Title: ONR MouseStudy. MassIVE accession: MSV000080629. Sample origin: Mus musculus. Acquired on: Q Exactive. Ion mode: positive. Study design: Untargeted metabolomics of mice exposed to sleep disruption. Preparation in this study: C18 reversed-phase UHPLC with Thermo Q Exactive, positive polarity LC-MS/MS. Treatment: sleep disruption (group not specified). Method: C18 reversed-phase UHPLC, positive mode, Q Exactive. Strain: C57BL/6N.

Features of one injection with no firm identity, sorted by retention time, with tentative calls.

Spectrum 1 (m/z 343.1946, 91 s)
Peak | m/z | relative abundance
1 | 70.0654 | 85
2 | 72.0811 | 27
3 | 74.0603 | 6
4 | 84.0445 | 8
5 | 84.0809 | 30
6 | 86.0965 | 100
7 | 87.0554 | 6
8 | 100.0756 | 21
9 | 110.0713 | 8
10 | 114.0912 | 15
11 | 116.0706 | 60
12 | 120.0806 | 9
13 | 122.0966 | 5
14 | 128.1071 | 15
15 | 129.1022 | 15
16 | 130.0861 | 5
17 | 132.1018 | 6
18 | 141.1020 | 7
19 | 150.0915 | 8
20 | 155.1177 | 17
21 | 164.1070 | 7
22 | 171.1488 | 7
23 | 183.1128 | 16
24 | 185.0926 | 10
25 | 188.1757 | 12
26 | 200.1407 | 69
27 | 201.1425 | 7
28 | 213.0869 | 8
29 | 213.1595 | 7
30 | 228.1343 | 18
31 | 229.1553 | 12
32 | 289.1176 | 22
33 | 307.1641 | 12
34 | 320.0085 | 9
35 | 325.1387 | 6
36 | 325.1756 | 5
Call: C15H27N4O5+; most likely C15H26N4O5 as [M+H]+. No structure assigned.
Chance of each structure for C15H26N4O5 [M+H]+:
  Asn-Ile-Pro, CCC(C)C(NC(=O)C(N)CC(N)=O)C(=O)N1CCCC1C(=O)O 14%
  Asn-Leu-Pro, CC(C)CC(NC(=O)C(N)CC(N)=O)C(=O)N1CCCC1C(=O)O 3%
  other 83%
Peak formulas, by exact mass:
  70.0654: C4H8N+
  72.0811: C4H10N+
  74.0603: C3H8NO+
  84.0445: C4H6NO+
  84.0809: C5H10N+
  86.0965: C5H12N+
  87.0554: C3H7N2O+
  100.0756: C5H10NO+
  110.0713: C5H8N3+
  114.0912: C6H12NO+
  116.0706: C5H10NO2+
  120.0806: C8H10N+
  122.0966: C8H12N+
  128.1071: C7H14NO+
  129.1022: C6H13N2O+
  130.0861: C6H12NO2+
  132.1018: C6H14NO2+
  141.1020: C7H13N2O+
  150.0915: C9H12NO+
  155.1177: C8H15N2O+
  164.1070: C10H14NO+
  171.1488: C9H19N2O+
  183.1128: C9H15N2O2+
  185.0926: C8H13N2O3+
  188.1757: C9H22N3O+
  213.0869: C9H13N2O4+
  213.1595: C11H21N2O2+
  228.1343: C10H18N3O3+
  229.1553: C11H21N2O3+

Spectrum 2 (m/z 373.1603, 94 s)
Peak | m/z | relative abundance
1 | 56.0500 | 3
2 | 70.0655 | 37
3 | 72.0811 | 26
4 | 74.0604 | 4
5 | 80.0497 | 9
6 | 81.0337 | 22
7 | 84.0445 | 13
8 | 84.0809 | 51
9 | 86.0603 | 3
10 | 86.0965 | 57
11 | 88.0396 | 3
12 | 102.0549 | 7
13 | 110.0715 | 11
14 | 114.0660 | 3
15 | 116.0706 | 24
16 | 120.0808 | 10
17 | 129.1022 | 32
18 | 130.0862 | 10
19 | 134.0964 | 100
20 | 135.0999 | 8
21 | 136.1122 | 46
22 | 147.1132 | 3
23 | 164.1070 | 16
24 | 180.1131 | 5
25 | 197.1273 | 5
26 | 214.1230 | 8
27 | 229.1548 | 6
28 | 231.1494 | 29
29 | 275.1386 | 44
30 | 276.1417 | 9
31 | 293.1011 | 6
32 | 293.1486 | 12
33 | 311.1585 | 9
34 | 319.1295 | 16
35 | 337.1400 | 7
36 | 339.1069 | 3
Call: Tentative composition C16H25N2O8+.
Peak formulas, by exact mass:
  70.0655: C4H8N+
  72.0811: C4H10N+
  80.0497: C5H6N+
  81.0337: C5H5O+
  84.0445: C4H6NO+
  84.0809: C5H10N+
  86.0965: C5H12N+
  102.0549: C4H8NO2+
  116.0706: C5H10NO2+
  120.0808: C8H10N+
  129.1022: C6H13N2O+
  130.0862: C6H12NO2+
  134.0964: C9H12N+
  136.1122: C9H14N+
  164.1070: C10H14NO+
  197.1273: C10H17N2O2+
  214.1230: C14H16NO+
  229.1548: C11H21N2O3+
  231.1494: C14H19N2O+
  275.1386: C15H19N2O3+ (CH6O5 lost)
  293.1011: C15H17O6+ (CH8N2O2 lost)
  293.1486: C15H21N2O4+ (CH4O4 lost)
  311.1585: C15H23N2O5+ (CH2O3 lost)
  319.1295: C16H19N2O5+ (3 H2O lost)
  337.1400: C16H21N2O6+ (2 H2O lost)

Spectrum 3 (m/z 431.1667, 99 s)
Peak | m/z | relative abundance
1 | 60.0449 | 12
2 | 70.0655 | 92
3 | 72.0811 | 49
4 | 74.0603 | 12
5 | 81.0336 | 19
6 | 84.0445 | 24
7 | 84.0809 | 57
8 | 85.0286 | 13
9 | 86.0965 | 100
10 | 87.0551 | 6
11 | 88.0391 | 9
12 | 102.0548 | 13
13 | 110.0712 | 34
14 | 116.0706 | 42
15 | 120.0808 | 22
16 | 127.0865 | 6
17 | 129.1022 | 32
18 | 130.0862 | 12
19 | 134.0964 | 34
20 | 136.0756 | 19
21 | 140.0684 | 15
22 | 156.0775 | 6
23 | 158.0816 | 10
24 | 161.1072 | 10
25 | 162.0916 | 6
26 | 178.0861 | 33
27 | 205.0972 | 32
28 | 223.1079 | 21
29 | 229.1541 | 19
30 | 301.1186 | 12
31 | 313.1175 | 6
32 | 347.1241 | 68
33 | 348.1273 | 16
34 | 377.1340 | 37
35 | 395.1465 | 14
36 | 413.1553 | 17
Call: Neutral losses: H2O to 413.1553, 2 H2O to 395.1465, 3 H2O to 377.1340. Formula candidates: C18H27N2O10+ (score 0.54, explains 95%); C19H23N6O6+ (score 0.23, explains 97%). The first would be C18H26N2O10 as [M+H]+. If C18H27N2O10+: assigned ions: 413.1553 C18H25N2O9+, 395.1465 C18H23N2O8+, 377.1340 C18H21N2O7+, 347.1241 C17H19N2O6+, 313.1175 C17H17N2O4+, 301.1186 C16H17N2O4+, 229.1541 C11H21N2O3+, 223.1079 C11H15N2O3+, 205.0972 C11H13N2O2+, 178.0861 C10H12NO2+, 162.0916 C10H12NO+, 161.1072 C10H13N2+, 158.0816 C7H12NO3+, 136.0756 C8H10NO+, 134.0964 C9H12N+, 130.0862 C6H12NO2+, 129.1022 C6H13N2O+, 127.0865 C6H11N2O+, 120.0808 C8H10N+, 116.0706 C5H10NO2+, 102.0548 C4H8NO2+, 88.0391 C3H6NO2+, 87.0551 C3H7N2O+, 86.0965 C5H12N+, 85.0286 C4H5O2+, 84.0809 C5H10N+, 84.0445 C4H6NO+, 81.0336 C5H5O+, 74.0603 C3H8NO+, 72.0811 C4H10N+, 70.0655 C4H8N+, 60.0449 C2H6NO+. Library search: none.

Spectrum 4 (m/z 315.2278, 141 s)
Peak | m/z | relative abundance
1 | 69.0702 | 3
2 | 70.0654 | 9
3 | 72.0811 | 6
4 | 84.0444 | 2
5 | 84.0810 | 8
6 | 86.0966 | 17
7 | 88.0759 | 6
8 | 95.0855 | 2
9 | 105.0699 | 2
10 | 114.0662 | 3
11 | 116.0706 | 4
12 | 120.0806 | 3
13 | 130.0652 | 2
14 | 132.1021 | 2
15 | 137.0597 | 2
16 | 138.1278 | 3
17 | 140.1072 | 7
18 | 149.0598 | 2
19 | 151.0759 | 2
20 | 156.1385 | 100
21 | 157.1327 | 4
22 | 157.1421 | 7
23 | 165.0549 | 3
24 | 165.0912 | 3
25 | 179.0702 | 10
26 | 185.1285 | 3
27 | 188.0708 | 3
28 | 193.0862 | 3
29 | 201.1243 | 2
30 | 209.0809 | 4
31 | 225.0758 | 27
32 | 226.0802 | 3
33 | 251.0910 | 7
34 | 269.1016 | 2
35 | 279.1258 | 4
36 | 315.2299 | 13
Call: C16H31N2O4+; most likely C16H30N2O4 as [M+H]+. No structure assigned.
Peak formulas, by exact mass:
  70.0654: C4H8N+
  72.0811: C4H10N+
  84.0810: C5H10N+
  86.0966: C5H12N+
  88.0759: C4H10NO+
  116.0706: C5H10NO2+
  140.1072: C8H14NO+
  156.1385: C9H18NO+
  157.1327: C8H17N2O+
  315.2299: C16H31N2O4+ (precursor)

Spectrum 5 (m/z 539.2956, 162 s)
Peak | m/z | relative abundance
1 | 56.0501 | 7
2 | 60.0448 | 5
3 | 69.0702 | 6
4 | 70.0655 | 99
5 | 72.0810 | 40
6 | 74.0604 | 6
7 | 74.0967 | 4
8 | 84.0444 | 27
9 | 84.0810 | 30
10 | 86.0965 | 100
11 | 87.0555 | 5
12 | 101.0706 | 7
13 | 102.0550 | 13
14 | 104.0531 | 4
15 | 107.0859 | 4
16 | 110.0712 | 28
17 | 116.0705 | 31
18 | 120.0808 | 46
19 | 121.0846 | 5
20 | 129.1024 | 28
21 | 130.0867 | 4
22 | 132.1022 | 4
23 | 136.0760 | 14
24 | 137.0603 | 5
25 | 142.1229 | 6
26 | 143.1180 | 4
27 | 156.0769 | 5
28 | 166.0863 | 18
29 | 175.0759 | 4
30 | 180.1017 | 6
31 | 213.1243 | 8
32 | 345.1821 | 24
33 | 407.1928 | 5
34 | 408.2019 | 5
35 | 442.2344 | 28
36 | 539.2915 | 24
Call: Small ions: 120.0808 C8H10N+, 116.0705 C5H10NO2+, 102.0550 C4H8NO2+, 101.0706 C4H9N2O+, 87.0555 C3H7N2O+, 86.0965 C5H12N+, 84.0810 C5H10N+, 84.0444 C4H6NO+, 74.0604 C3H8NO+, 72.0810 C4H10N+, 70.0655 C4H8N+, 69.0702 C5H9+, 56.0501 C3H6N+. Commonly read as 120.0808 (phenylalanine immonium), 86.0965 (leucine or isoleucine immonium), 84.0810 (lysine or pipecolate immonium), though other structures fit. Formula candidates: C27H43N2O9+ (score 0.13, explains 95%). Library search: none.

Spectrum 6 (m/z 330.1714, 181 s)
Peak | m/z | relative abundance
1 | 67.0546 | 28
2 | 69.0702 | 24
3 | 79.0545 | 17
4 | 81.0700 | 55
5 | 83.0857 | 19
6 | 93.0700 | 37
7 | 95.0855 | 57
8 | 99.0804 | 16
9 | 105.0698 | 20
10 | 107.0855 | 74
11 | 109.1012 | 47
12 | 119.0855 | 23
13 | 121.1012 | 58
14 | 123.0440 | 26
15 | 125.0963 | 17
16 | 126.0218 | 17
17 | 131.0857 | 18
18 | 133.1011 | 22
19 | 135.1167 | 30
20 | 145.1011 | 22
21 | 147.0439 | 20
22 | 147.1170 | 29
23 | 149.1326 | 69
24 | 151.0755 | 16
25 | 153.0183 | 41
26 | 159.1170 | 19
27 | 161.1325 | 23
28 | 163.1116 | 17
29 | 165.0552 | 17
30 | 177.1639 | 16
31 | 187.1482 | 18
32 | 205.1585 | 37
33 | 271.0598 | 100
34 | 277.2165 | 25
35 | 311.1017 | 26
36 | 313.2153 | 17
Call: Tentative composition C16H28NO4S+.
Peak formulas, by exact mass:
  67.0546: C5H7+
  69.0702: C5H9+
  79.0545: C6H7+
  81.0700: C6H9+
  83.0857: C6H11+
  93.0700: C7H9+
  95.0855: C7H11+
  99.0804: C6H11O+
  105.0698: C8H9+
  107.0855: C8H11+
  109.1012: C8H13+
  119.0855: C9H11+
  123.0440: C7H7O2+
  125.0963: C8H13O+
  126.0218: C2H8NO3S+
  131.0857: C10H11+
  135.1167: C10H15+
  145.1011: C11H13+
  147.0439: C9H7O2+
  147.1170: C11H15+
  149.1326: C11H17+
  151.0755: C9H11O2+
  153.0183: C7H5O4+
  159.1170: C12H15+
  161.1325: C12H17+
  163.1116: C11H15O+
  165.0552: C9H9O3+
  177.1639: C13H21+
  187.1482: C14H19+
  205.1585: C14H21O+

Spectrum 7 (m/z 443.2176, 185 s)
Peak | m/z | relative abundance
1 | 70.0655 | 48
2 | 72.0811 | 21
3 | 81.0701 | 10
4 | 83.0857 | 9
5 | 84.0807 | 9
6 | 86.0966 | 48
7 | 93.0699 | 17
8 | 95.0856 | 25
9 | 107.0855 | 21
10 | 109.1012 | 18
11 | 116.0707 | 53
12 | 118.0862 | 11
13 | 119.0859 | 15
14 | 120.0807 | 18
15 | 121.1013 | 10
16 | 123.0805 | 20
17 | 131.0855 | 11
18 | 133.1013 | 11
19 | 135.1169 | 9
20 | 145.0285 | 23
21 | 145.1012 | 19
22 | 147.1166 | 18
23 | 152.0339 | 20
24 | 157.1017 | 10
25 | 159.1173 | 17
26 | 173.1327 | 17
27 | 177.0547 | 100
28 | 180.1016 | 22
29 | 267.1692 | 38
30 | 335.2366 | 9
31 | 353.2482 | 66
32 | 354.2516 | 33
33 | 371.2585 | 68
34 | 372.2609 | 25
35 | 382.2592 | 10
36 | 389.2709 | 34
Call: The ion is C24H31N2O6+. Class: Cinnamic acids and derivatives. This scan alone may not settle the call.
Peak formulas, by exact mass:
  70.0655: C4H8N+
  72.0811: C4H10N+
  81.0701: C6H9+
  83.0857: C6H11+
  84.0807: C5H10N+
  86.0966: C5H12N+
  93.0699: C7H9+
  95.0856: C7H11+
  107.0855: C8H11+
  109.1012: C8H13+
  116.0707: C5H10NO2+
  118.0862: C5H12NO2+
  119.0859: C9H11+
  120.0807: C8H10N+
  123.0805: C8H11O+
  131.0855: C10H11+
  135.1169: C10H15+
  145.0285: C9H5O2+
  145.1012: C11H13+
  147.1166: C11H15+
  152.0339: C7H6NO3+
  157.1017: C12H13+
  159.1173: C12H15+
  173.1327: C13H17+
  177.0547: C10H9O3+
  180.1016: C10H14NO2+
  267.1692: C14H23N2O3+

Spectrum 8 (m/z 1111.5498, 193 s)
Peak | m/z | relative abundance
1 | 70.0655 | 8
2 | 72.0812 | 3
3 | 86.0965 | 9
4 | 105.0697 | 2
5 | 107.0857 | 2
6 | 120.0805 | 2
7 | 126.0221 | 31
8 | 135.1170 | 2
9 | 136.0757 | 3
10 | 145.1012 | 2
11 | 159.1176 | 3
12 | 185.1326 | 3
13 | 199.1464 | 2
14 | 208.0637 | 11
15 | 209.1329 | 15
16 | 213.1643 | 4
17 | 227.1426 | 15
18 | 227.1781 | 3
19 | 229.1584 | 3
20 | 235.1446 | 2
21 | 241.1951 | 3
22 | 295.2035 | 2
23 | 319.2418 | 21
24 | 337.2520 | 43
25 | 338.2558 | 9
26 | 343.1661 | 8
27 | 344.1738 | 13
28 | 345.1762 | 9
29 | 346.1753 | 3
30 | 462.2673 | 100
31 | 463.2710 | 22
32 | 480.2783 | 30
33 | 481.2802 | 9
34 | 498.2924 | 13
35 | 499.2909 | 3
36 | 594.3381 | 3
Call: Small ions: 86.0965 C5H12N+, 70.0655 C4H8N+. Formula: undetermined. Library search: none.
